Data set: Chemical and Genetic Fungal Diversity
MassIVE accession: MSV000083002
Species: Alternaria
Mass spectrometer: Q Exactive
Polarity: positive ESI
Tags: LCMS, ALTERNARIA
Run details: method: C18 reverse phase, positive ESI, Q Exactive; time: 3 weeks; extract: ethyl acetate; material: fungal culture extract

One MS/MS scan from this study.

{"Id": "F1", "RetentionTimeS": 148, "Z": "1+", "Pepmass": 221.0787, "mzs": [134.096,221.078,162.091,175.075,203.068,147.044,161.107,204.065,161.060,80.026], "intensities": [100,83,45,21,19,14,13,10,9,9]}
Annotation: Ion formula C10H14NaO4+; adduct and structure open. This scan alone may not settle the call. Much of the strong signal is not assigned to this ion.
